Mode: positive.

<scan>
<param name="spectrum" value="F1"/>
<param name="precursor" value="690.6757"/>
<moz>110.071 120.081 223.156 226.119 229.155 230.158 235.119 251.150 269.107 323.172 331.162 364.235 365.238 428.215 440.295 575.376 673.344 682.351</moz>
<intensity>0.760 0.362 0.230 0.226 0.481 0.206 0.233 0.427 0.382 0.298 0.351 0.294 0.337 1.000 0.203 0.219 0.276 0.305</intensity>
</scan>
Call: Small ions: 120.081 C8H10N+, 110.071 C5H8N3+. Often a marker: 120.081 (phenylalanine immonium), 110.071 (histidine immonium); isomers are possible. Observed at 6.8 min.

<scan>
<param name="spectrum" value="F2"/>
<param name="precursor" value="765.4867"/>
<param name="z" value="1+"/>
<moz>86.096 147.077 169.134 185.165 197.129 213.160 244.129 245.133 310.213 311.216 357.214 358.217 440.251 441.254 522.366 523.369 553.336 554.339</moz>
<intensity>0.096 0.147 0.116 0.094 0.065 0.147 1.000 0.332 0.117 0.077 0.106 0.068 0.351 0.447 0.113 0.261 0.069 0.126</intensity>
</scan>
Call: Ion C37H65N8O9+, likely [M+H]+ of C37H64N8O9; structure open. Observed at 6.8 min.
Fragment ions: 86.096 C5H12N+; 147.077 C5H11N2O3+; 169.134 C9H17N2O+; 185.165 C10H21N2O+; 197.129 C10H17N2O2+; 213.160 C11H21N2O2+; 310.213 C16H28N3O3+; 358.217 C25H28NO+; 441.254 C17H37N4O9+

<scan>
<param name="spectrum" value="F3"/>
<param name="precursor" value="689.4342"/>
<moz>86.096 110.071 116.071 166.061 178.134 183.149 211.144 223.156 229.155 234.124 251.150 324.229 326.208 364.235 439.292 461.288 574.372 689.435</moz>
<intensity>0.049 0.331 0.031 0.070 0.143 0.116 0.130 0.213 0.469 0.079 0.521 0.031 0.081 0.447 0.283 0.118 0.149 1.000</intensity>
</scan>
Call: [M+H]+ of C34H56N8O7; a weak lead is CC(C)CC(N)C(=O)NC(Cc1cnc[nH]1)C(=O)NC(CC(C)C)C(=O)N1CCCC1C(=O)NC(CC(C)C)C(=O)N1CCCC1C(=O)O or something close to it. Observed at 6.8 min.
Fragment ions: 86.096 C5H12N+; 110.071 C5H8N3+; 116.071 C5H10NO2+; 166.061 C7H8N3O2+; 178.134 C10H16N3+; 183.149 C10H19N2O+; 211.144 C11H19N2O2+; 223.156 C11H19N4O+; 229.155 C11H21N2O3+; 234.124 C12H16N3O2+; 251.150 C12H19N4O2+; 324.229 C17H30N3O3+; 364.235 C18H30N5O3+; 689.435 precursor
Possible structures for C34H56N8O7 [M+H]+ (probability): CC(C)CC(N)C(=O)NC(Cc1cnc[nH]1)C(=O)NC(CC(C)C)C(=O)N1CCCC1C(=O)NC(CC(C)C)C(=O)N1CCCC1C(=O)O (37%); not listed (63%)

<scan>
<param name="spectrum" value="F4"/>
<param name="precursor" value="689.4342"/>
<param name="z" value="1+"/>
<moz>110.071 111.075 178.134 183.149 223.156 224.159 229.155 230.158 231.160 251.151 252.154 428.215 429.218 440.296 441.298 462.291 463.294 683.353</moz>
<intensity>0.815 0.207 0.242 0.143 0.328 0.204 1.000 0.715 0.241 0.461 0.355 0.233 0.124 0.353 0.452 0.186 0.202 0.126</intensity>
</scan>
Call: [M+H]+ of C34H56N8O7; a weak lead is CC(C)CC(N)C(=O)NC(Cc1cnc[nH]1)C(=O)NC(CC(C)C)C(=O)N1CCCC1C(=O)NC(CC(C)C)C(=O)N1CCCC1C(=O)O or something close to it. Observed at 6.9 min.
Fragment ions: 110.071 C5H8N3+; 178.134 C10H16N3+; 183.149 C10H19N2O+; 223.156 C11H19N4O+; 229.155 C11H21N2O3+; 251.151 C12H19N4O2+; 462.291 C20H40N5O7+

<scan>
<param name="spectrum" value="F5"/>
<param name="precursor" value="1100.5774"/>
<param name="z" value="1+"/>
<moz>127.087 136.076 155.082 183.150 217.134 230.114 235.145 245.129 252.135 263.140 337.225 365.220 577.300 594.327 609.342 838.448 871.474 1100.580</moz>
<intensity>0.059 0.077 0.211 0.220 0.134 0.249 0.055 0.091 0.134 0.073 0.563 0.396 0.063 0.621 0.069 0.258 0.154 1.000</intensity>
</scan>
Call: Ion formula C55H78N11O13+; adduct and structure open. Observed at 6.9 min.
Fragment ions: 127.087 C6H11N2O+; 136.076 C8H10NO+; 155.082 C7H11N2O2+; 183.150 C10H19N2O+; 217.134 C13H17N2O+; 235.145 C13H19N2O2+; 245.129 C14H17N2O2+; 252.135 C14H20O4+•; 337.225 C19H31NO4+•; 365.220 C19H25N8+; 1100.580 precursor

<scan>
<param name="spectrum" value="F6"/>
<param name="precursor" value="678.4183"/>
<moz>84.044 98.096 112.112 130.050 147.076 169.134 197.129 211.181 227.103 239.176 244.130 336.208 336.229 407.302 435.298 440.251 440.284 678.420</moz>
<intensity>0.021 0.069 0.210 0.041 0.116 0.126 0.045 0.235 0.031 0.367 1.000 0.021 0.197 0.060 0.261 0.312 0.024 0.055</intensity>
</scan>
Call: Tentative composition C33H56N7O8+. Observed at 6.9 min.
Fragment ions: 98.096 C6H12N+; 112.112 C7H14N+; 130.050 C5H8NO3+; 147.076 C5H11N2O3+; 169.134 C9H17N2O+; 197.129 C10H17N2O2+; 211.181 C12H23N2O+; 239.176 C13H23N2O2+; 678.420 precursor

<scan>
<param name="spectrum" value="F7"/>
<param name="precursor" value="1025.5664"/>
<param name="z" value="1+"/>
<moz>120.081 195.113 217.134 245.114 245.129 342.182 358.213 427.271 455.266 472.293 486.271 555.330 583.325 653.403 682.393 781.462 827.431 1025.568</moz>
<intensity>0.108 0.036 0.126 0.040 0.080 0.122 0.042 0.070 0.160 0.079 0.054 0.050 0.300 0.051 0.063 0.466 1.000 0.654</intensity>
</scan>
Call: Tentative composition C50H77N10O13+. Observed at 6.9 min.
Fragment ions: 120.081 C8H10N+; 217.134 C13H17N2O+; 245.129 C14H17N2O2+; 342.182 C19H24N3O3+; 1025.568 precursor

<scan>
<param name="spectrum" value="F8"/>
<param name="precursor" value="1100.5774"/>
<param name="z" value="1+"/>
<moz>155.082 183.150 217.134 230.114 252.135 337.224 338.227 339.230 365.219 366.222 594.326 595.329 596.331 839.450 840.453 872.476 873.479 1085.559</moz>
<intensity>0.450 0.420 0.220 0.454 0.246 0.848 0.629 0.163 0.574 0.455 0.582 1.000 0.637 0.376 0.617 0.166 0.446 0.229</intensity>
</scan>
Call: Tentative composition C55H78N11O13+. Observed at 6.9 min.
Fragment ions: 155.082 C7H11N2O2+; 183.150 C10H19N2O+; 217.134 C13H17N2O+; 252.135 C12H18N3O3+; 365.219 C19H25N8+; 839.450 C38H63N8O13+

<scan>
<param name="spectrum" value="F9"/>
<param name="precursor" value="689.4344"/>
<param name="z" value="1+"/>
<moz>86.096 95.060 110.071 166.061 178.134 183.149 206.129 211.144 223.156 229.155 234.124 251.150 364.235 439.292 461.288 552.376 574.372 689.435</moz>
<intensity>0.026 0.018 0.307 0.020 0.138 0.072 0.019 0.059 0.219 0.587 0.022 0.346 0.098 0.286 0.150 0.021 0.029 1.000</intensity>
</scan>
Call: [M+H]+ of C34H56N8O7; a weak lead is CC(C)CC(N)C(=O)NC(Cc1cnc[nH]1)C(=O)NC(CC(C)C)C(=O)N1CCCC1C(=O)NC(CC(C)C)C(=O)N1CCCC1C(=O)O or something close to it. Class: Polypeptides. Observed at 6.9 min.
Fragment ions: 86.096 C5H12N+; 110.071 C5H8N3+; 178.134 C10H16N3+; 183.149 C10H19N2O+; 211.144 C11H19N2O2+; 223.156 C11H19N4O+; 229.155 C11H21N2O3+; 251.150 C12H19N4O2+; 364.235 C18H30N5O3+; 461.288 C23H37N6O4+; 574.372 C29H48N7O5+; 689.435 precursor
Possible structures for C34H56N8O7 [M+H]+ (probability): CC(C)CC(N)C(=O)NC(Cc1cnc[nH]1)C(=O)NC(CC(C)C)C(=O)N1CCCC1C(=O)NC(CC(C)C)C(=O)N1CCCC1C(=O)O (37%); not listed (63%)

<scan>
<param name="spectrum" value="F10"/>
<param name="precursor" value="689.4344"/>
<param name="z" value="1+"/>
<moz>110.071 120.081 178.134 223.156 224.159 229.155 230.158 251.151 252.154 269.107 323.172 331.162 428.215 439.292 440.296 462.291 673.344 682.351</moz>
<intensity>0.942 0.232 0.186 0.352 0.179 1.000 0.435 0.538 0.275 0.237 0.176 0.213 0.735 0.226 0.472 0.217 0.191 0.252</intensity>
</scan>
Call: [M+H]+ of C34H56N8O7; a weak lead is CC(C)CC(N)C(=O)NC(Cc1cnc[nH]1)C(=O)NC(CC(C)C)C(=O)N1CCCC1C(=O)NC(CC(C)C)C(=O)N1CCCC1C(=O)O or something close to it. Observed at 6.9 min.
Fragment ions: 110.071 C5H8N3+; 120.081 C8H10N+; 178.134 C10H16N3+; 223.156 C11H19N4O+; 229.155 C11H21N2O3+; 251.151 C12H19N4O2+; 269.107 C19H13N2+; 428.215 C18H30N5O7+; 462.291 C20H40N5O7+

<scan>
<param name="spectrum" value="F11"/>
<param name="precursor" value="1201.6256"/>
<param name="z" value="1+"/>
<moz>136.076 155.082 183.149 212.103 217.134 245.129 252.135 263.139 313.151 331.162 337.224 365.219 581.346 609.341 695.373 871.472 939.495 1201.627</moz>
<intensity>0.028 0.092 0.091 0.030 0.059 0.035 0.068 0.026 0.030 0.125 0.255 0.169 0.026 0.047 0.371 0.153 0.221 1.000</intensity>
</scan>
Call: Ion C59H85N12O15+, likely [M+H]+ of C59H84N12O15; structure open. Observed at 6.9 min.
Fragment ions: 136.076 C8H10NO+; 155.082 C7H11N2O2+; 183.149 C10H19N2O+; 212.103 C9H14N3O3+; 217.134 C13H17N2O+; 245.129 C14H17N2O2+; 252.135 C12H18N3O3+; 263.139 C14H19N2O3+; 337.224 C17H29N4O3+; 1201.627 precursor

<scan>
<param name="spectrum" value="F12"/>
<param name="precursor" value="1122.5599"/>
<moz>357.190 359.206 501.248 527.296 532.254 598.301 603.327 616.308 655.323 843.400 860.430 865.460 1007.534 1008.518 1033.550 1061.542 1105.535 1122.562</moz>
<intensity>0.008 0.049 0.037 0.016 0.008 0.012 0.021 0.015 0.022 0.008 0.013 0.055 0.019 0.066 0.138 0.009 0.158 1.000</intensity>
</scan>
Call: [M+Na]+ of C55H77N11O13; a weak lead is CCC(C)C(NC(=O)C1CCCN1C(=O)CNC(=O)C1CCCN1C(=O)C(Cc1ccccc1)NC(=O)C1CCCN1C(=O)C(Cc1ccc(O)cc1)NC(=O)C(N)C(C)C)C(=O)N1CCCC1C(=O)NC(CC(N)=O)C(=O)O or something close to it. Another ion of the same compound would help confirm this. Observed at 6.9 min.
Fragment ions: 1061.542 C54H74N10NaO11+ loss of CH3NO2; 1105.535 C55H74N10NaO13+ loss of NH3; 1122.562 precursor

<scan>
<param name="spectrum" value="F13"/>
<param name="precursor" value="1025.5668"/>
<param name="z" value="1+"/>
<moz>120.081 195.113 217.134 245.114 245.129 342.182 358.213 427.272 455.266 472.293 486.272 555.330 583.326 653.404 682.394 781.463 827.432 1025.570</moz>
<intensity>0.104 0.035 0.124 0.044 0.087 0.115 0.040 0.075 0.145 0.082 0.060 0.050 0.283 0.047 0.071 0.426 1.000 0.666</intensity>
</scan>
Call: Tentative composition C50H77N10O13+. Observed at 7.0 min.
Fragment ions: 120.081 C8H10N+; 217.134 C13H17N2O+; 245.129 C14H17N2O2+; 342.182 C21H26O4+•; 455.266 C26H31N8+; 472.293 C26H34N9+; 827.432 C44H63N2O13+; 1025.570 precursor

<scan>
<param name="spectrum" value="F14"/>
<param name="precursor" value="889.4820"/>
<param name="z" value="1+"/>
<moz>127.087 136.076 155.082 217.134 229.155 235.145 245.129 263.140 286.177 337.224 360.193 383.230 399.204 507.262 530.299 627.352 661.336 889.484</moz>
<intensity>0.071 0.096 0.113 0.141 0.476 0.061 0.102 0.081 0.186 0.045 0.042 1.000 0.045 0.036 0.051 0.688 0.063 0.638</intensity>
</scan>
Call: [M+H]+ of C46H64N8O10; a weak lead is CCC(C)C(NC(=O)C1CCCN1C(=O)CNC(=O)C1CCCN1C(=O)C(Cc1ccccc1)NC(=O)C1CCCN1C(=O)C(Cc1ccc(O)cc1)NC(=O)C(N)C(C)C)C(=O)O or something close to it. Observed at 7.0 min.
Fragment ions: 127.087 C6H11N2O+; 136.076 C8H10NO+; 155.082 C7H11N2O2+; 217.134 C13H17N2O+; 229.155 C11H21N2O3+; 235.145 C13H19N2O2+; 245.129 C14H17N2O2+; 263.140 C14H19N2O3+; 360.193 C20H22N7+; 383.230 C19H27N8O+; 399.204 C22H23N8+; 627.352 C36H51O9+; 889.484 precursor
Possible structures for C46H64N8O10 [M+H]+ (probability): CCC(C)C(NC(=O)C1CCCN1C(=O)CNC(=O)C1CCCN1C(=O)C(Cc1ccccc1)NC(=O)C1CCCN1C(=O)C(Cc1ccc(O)cc1)NC(=O)C(N)C(C)C)C(=O)O (38%); not listed (62%)

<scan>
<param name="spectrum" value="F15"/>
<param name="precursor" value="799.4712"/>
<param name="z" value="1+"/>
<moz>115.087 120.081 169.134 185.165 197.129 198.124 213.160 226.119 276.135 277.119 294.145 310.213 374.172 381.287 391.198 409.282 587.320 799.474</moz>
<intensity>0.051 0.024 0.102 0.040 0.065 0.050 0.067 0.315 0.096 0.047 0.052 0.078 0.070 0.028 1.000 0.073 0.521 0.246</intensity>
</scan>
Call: Ion C40H63N8O9+, likely [M+H]+ of C40H62N8O9; structure open. Observed at 7.0 min.
Fragment ions: 115.087 C5H11N2O+; 169.134 C9H17N2O+; 185.165 C10H21N2O+; 197.129 C10H17N2O2+; 198.124 C9H16N3O2+; 213.160 C11H21N2O2+; 226.119 C10H16N3O3+; 276.135 C14H18N3O3+; 310.213 C16H28N3O3+; 391.198 C20H23N8O+; 799.474 precursor

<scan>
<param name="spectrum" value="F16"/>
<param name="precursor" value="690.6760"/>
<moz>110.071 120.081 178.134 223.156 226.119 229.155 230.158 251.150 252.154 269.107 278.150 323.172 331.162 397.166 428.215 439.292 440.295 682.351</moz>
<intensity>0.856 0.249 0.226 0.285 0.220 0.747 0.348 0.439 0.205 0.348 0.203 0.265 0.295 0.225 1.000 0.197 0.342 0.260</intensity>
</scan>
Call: Small ions: 120.081 C8H10N+, 110.071 C5H8N3+. Often a marker: 120.081 (phenylalanine immonium), 110.071 (histidine immonium); isomers are possible. Observed at 7.0 min.

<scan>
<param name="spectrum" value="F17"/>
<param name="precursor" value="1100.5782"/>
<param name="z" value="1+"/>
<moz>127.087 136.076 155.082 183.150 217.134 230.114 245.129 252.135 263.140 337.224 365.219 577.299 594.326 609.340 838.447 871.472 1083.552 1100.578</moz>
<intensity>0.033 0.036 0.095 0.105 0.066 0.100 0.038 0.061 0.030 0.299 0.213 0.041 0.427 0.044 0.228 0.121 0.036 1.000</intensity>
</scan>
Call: Ion formula C55H78N11O13+; adduct and structure open. Observed at 7.0 min.
Fragment ions: 127.087 C6H11N2O+; 136.076 C8H10NO+; 155.082 C7H11N2O2+; 183.150 C10H19N2O+; 217.134 C13H17N2O+; 245.129 C14H17N2O2+; 252.135 C12H18N3O3+; 263.140 C14H19N2O3+; 337.224 C17H29N4O3+; 365.219 C19H25N8+; 1083.552 C55H75N10O13+ loss of NH3; 1100.578 precursor

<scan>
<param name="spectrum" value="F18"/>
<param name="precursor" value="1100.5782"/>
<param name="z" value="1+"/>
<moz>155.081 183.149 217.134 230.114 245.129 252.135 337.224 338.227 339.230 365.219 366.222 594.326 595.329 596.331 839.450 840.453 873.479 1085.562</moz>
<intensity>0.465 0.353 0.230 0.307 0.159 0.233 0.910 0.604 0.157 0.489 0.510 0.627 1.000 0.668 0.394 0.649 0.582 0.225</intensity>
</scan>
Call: Tentative composition C55H78N11O13+. Observed at 7.0 min.
Fragment ions: 155.081 C7H11N2O2+; 183.149 C10H19N2O+; 217.134 C13H17N2O+; 230.114 C9H16N3O4+; 245.129 C14H17N2O2+; 252.135 C12H18N3O3+; 337.224 C17H29N4O3+; 366.222 C27H28N+; 839.450 C38H63N8O13+

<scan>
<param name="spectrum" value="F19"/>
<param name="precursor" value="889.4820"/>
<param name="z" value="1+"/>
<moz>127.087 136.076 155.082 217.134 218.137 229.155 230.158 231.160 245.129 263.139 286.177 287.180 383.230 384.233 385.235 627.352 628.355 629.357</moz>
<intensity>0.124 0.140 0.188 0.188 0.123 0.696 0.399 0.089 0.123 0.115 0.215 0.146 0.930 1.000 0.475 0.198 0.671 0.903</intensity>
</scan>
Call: [M+H]+ of C46H64N8O10; a weak lead is CCC(C)C(NC(=O)C1CCCN1C(=O)CNC(=O)C1CCCN1C(=O)C(Cc1ccccc1)NC(=O)C1CCCN1C(=O)C(Cc1ccc(O)cc1)NC(=O)C(N)C(C)C)C(=O)O or something close to it. Class: Carboxylic acids and derivatives. Observed at 7.0 min.
Fragment ions: 127.087 C6H11N2O+; 136.076 C8H10NO+; 155.082 C7H11N2O2+; 217.134 C13H17N2O+; 229.155 C11H21N2O3+; 245.129 C14H17N2O2+; 263.139 C14H19N2O3+; 287.180 C22H23+; 383.230 C19H27N8O+; 627.352 C36H51O9+; 628.355 C29H50N5O10+; 629.357 C38H49N2O6+

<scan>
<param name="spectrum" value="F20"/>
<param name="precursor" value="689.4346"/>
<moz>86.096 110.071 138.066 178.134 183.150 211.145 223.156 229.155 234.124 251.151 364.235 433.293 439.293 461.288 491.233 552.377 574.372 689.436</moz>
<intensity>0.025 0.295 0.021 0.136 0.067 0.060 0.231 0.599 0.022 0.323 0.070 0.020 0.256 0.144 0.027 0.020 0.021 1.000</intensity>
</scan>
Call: [M+H]+ of C34H56N8O7; a weak lead is CC(C)CC(N)C(=O)NC(Cc1cnc[nH]1)C(=O)NC(CC(C)C)C(=O)N1CCCC1C(=O)NC(CC(C)C)C(=O)N1CCCC1C(=O)O or something close to it. Class: Polypeptides. Observed at 7.0 min.
Fragment ions: 86.096 C5H12N+; 110.071 C5H8N3+; 178.134 C10H16N3+; 183.150 C10H19N2O+; 211.145 C11H19N2O2+; 223.156 C11H19N4O+; 229.155 C11H21N2O3+; 251.151 C12H19N4O2+; 364.235 C20H32N2O4+•; 439.293 C23H35N8O+; 689.436 precursor
Possible structures for C34H56N8O7 [M+H]+ (probability): CC(C)CC(N)C(=O)NC(Cc1cnc[nH]1)C(=O)NC(CC(C)C)C(=O)N1CCCC1C(=O)NC(CC(C)C)C(=O)N1CCCC1C(=O)O (37%); not listed (63%)

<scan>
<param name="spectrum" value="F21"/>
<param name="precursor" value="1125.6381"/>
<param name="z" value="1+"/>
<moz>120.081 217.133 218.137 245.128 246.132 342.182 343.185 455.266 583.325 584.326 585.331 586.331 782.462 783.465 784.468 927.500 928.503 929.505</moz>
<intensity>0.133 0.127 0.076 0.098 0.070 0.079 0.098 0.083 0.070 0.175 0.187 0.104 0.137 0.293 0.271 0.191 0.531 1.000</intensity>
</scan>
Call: Small ions: 120.081 C8H10N+. Observed at 7.0 min.

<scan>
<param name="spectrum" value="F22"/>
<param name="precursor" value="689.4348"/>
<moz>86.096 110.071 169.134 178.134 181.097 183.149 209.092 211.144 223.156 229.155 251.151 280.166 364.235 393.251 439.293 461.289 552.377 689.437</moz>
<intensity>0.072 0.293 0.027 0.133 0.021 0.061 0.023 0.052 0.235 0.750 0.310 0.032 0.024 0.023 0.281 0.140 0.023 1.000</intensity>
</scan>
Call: [M+H]+ of C34H56N8O7; a weak lead is CC(C)CC(N)C(=O)NC(Cc1cnc[nH]1)C(=O)NC(CC(C)C)C(=O)N1CCCC1C(=O)NC(CC(C)C)C(=O)N1CCCC1C(=O)O or something close to it. Observed at 7.1 min.
Fragment ions: 86.096 C5H12N+; 110.071 C5H8N3+; 178.134 C10H16N3+; 183.149 C10H19N2O+; 211.144 C11H19N2O2+; 223.156 C11H19N4O+; 229.155 C11H21N2O3+; 251.151 C12H19N4O2+; 439.293 C23H35N8O+; 461.289 C27H41O6+; 689.437 precursor
Possible structures for C34H56N8O7 [M+H]+ (probability): CC(C)CC(N)C(=O)NC(Cc1cnc[nH]1)C(=O)NC(CC(C)C)C(=O)N1CCCC1C(=O)NC(CC(C)C)C(=O)N1CCCC1C(=O)O (37%); not listed (63%)

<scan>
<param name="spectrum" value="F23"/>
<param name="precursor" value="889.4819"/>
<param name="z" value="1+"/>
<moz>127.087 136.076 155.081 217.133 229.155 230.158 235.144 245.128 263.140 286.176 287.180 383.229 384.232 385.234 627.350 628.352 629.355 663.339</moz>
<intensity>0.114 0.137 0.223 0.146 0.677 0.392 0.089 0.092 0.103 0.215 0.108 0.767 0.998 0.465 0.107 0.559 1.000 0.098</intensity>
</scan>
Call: [M+H]+ of C46H64N8O10; a weak lead is CCC(C)C(NC(=O)C1CCCN1C(=O)CNC(=O)C1CCCN1C(=O)C(Cc1ccccc1)NC(=O)C1CCCN1C(=O)C(Cc1ccc(O)cc1)NC(=O)C(N)C(C)C)C(=O)O or something close to it. Class: Carboxylic acids and derivatives. Observed at 7.1 min.
Fragment ions: 127.087 C6H11N2O+; 136.076 C8H10NO+; 155.081 C7H11N2O2+; 217.133 C13H17N2O+; 229.155 C11H21N2O3+; 235.144 C13H19N2O2+; 245.128 C14H17N2O2+; 263.140 C14H19N2O3+; 286.176 C13H24N3O4+; 287.180 C22H23+; 383.229 C18H31N4O5+; 384.232 C27H30NO+; 627.350 C32H47N6O7+; 628.352 C27H48N8O9+•; 663.339 C36H47N4O8+

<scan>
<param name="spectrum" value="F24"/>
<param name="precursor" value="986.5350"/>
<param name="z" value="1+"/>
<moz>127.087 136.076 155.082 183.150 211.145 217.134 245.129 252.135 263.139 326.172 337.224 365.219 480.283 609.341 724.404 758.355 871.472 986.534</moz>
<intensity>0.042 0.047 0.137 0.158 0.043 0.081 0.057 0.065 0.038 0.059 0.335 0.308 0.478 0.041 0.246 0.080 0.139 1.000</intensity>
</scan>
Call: [M+H]+ of C51H71N9O11; a weak lead is CCC(C)C(NC(=O)C1CCCN1C(=O)CNC(=O)C1CCCN1C(=O)C(Cc1ccccc1)NC(=O)C1CCCN1C(=O)C(Cc1ccc(O)cc1)NC(=O)C(N)C(C)C)C(=O)N1CCCC1C(=O)O or something close to it. Observed at 7.1 min.
Fragment ions: 127.087 C6H11N2O+; 136.076 C8H10NO+; 155.082 C7H11N2O2+; 183.150 C10H19N2O+; 211.145 C11H19N2O2+; 217.134 C13H17N2O+; 245.129 C14H17N2O2+; 252.135 C12H18N3O3+; 263.139 C14H19N2O3+; 337.224 C17H29N4O3+; 365.219 C19H25N8+; 609.341 C36H49O8+; 758.355 C43H52NO11+; 986.534 precursor

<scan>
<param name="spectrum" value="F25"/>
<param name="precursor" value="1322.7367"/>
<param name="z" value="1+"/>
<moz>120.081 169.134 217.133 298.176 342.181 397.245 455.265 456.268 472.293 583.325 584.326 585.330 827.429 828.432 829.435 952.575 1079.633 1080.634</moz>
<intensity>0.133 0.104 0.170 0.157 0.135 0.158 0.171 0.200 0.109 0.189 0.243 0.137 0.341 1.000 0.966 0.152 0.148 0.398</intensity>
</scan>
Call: Small ions: 169.134 C9H17N2O+, 120.081 C8H10N+. Observed at 7.1 min.

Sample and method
Organism or sample type: Bifidobacterium longum
Instrument: Orbitrap Fusion Lumos
Preparation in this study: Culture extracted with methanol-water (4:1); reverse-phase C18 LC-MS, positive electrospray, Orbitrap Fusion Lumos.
Material: culture
Treatment: cholic acid and deoxycholic acid without GR-7
Time: 8 hours
Extract: methanol-water (4:1)
Method: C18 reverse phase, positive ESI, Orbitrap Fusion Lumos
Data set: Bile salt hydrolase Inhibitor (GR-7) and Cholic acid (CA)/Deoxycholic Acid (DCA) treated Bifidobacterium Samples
